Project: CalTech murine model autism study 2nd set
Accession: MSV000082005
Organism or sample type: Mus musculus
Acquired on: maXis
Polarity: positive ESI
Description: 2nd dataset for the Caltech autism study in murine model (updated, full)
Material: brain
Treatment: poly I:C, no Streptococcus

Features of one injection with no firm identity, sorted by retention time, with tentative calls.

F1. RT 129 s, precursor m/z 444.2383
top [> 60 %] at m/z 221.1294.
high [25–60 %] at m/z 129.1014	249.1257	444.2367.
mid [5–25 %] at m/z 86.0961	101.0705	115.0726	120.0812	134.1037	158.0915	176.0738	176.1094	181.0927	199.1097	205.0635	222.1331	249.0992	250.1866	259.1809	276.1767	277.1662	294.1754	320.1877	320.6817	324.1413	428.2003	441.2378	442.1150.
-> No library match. No formula scored well. Fragments with one fitting formula: 120.0812 C8H10N+, 101.0705 C4H9N2O+, 86.0961 C5H12N+. Commonly read as 120.0812 (phenylalanine immonium), 86.0961 (leucine or isoleucine immonium), though other structures fit.

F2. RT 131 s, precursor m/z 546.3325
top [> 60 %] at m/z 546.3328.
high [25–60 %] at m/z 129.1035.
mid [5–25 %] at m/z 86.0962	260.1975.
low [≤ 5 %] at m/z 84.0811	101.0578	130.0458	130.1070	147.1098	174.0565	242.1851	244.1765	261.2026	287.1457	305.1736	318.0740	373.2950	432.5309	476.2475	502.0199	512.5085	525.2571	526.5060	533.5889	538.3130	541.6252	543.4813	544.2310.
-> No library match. No formula scored well. Fragments with one fitting formula: 129.1035 C6H13N2O+, 86.0962 C5H12N+, 84.0811 C5H10N+. Commonly read as 86.0962 (leucine or isoleucine immonium), though other structures fit.

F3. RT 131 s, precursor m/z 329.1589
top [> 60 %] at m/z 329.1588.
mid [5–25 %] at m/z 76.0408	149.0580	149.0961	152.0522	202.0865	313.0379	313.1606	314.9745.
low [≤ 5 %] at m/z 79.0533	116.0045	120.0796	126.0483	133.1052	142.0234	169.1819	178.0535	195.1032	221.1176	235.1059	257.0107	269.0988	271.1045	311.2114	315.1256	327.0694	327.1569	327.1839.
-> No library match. No formula scored well. Losses from the precursor: C6H12O6 to 149.0961. Fragments with one fitting formula: 76.0408 C2H6NO2+.

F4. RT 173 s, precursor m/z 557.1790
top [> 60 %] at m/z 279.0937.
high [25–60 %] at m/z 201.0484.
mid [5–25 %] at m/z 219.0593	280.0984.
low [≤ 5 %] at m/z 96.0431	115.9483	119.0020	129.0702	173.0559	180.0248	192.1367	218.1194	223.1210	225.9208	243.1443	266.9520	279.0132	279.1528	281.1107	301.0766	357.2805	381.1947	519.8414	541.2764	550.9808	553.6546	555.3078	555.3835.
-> Tentative composition C36H31O2P2+.

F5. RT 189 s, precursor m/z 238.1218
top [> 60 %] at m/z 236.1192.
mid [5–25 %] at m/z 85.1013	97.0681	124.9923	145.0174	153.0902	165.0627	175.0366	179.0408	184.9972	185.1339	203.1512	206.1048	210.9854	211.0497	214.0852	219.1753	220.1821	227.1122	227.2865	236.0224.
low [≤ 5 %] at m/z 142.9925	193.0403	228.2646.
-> Tentative composition C14H17NNaO+. Another ion of the same compound would help confirm this. Some main peaks are unassigned, so the spectrum may be mixed.

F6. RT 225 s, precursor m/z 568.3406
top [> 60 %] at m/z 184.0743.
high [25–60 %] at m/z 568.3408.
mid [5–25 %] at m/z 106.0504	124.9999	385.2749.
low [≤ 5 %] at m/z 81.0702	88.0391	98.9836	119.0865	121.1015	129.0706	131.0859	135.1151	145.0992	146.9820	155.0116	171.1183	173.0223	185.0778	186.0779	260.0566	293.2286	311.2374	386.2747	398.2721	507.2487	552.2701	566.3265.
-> Fragment formulas: 184.0743 C5H15NO4P+, 124.9999 C2H6O4P+. Likely formula C30H50NO7P ([M+H]+, ion C30H51NO7P+). Class: Glycerophospholipids. (p = 0.87)

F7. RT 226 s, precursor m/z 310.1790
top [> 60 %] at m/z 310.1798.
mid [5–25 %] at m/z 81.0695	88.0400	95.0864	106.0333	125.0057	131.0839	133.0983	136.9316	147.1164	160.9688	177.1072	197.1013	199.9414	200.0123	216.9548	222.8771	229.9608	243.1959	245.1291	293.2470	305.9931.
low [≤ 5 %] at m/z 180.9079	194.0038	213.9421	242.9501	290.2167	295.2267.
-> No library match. No formula scored well. Fragments with one fitting formula: 95.0864 C7H11+, 88.0400 C3H6NO2+.

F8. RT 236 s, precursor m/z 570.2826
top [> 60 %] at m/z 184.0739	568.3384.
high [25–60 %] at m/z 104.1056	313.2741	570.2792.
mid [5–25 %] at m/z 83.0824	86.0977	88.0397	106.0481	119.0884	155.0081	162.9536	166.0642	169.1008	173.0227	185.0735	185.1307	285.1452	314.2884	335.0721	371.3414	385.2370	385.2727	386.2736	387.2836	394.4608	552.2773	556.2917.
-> Main product ions: 313.2741 C19H37O3+, 184.0739 C5H15NO4P+. Tentatively the lipid LPS 22:6 (C28H44NO9P, [M+H]+). (p = 0.63)

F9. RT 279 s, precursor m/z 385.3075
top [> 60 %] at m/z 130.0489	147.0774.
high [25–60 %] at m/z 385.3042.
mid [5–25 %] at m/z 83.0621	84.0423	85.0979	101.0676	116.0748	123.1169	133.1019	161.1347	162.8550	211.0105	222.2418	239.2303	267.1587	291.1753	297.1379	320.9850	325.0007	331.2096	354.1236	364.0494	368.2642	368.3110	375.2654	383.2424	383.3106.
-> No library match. No formula scored well. Fragments with one fitting formula: 133.1019 C10H13+, 123.1169 C9H15+.

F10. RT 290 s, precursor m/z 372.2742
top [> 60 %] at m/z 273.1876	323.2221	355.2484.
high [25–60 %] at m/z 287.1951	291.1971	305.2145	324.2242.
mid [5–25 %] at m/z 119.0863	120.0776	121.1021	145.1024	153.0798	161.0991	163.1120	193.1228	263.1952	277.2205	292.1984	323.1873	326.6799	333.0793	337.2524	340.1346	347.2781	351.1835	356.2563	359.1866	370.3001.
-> Fragment formulas: 355.2484 C20H35O5+, 323.2221 C19H31O4+, 273.1876 C18H25O2+. Tentative composition C20H38NO5+. (p = 0.84)

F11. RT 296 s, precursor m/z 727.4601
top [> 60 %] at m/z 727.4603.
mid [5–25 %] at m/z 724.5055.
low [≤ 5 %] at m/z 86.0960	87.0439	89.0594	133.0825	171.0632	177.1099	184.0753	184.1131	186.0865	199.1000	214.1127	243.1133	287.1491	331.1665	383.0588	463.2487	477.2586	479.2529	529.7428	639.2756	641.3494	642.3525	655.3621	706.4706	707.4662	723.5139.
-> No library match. No formula scored well. Fragments with one fitting formula: 89.0594 C4H9O2+, 87.0439 C4H7O2+, 86.0960 C5H12N+. Commonly read as 89.0594 (polyethylene glycol unit), though other structures fit.

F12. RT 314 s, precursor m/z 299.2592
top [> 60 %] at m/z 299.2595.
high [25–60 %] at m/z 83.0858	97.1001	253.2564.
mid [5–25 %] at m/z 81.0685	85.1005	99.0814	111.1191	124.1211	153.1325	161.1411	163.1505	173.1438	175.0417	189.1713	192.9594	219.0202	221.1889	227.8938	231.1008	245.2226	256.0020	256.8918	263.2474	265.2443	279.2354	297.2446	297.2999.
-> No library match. No formula scored well. Fragments with one fitting formula: 85.1005 C6H13+, 83.0858 C6H11+.

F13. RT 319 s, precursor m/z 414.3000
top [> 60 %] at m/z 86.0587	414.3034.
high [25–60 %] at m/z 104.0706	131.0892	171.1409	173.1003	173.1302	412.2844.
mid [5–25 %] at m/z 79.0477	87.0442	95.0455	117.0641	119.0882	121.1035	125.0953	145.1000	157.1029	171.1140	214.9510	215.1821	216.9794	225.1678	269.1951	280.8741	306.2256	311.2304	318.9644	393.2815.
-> Tentative composition C26H40NO3+. This scan alone may not settle the call. Some main peaks are unassigned, so the spectrum may be mixed.

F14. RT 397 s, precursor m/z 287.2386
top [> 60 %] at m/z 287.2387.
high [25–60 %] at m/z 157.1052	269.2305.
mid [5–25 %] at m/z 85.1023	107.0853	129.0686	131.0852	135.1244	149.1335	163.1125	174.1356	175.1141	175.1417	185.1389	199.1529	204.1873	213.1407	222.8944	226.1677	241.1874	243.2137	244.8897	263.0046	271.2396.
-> Ion formula C20H31O+; adduct and structure open.

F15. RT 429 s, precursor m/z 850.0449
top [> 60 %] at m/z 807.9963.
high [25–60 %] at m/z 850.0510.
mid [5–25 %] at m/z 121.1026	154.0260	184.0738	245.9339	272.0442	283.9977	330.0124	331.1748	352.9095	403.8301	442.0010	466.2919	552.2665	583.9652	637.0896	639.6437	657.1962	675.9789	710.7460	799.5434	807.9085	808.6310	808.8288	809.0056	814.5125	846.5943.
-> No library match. No formula scored well. Losses from the precursor: C3H6 to 807.9963. Fragments with one fitting formula: 121.1026 C9H13+.

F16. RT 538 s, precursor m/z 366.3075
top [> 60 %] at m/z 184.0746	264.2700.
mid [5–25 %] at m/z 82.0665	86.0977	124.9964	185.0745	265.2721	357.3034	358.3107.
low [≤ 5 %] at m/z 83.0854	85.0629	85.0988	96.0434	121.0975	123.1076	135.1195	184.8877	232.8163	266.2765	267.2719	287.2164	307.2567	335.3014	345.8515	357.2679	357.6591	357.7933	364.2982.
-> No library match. No formula scored well. Fragments with one fitting formula: 86.0977 C5H12N+, 82.0665 C5H8N+.

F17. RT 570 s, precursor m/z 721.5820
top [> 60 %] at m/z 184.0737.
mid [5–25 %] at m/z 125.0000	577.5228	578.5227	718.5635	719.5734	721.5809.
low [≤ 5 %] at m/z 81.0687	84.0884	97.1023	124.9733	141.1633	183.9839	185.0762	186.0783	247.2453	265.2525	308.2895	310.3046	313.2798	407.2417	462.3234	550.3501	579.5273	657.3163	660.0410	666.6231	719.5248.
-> Tentatively the lipid SM 34:0;O3 (C39H81N2O7P, [M+H]+). This scan alone may not settle the call. (p = 0.68)

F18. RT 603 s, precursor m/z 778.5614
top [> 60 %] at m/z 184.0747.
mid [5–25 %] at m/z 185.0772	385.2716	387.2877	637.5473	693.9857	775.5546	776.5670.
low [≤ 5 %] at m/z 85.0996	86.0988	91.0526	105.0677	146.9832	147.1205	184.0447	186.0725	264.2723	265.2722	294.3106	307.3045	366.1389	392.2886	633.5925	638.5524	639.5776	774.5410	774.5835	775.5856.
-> Assigned ions: 385.2716 C18H42O6P+, 184.0747 C5H15NO4P+. Tentative composition C41H81NO10P+. Class: Glycerophospholipids. (p = 0.82)

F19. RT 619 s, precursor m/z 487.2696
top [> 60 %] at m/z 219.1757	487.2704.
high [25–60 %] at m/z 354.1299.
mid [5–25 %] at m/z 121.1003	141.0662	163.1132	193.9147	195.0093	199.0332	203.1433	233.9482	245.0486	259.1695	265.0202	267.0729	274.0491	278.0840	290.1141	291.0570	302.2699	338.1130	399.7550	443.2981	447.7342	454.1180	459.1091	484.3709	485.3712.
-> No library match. No formula scored well. Fragments with one fitting formula: 163.1132 C11H15O+, 141.0662 C6H9N2O2+.
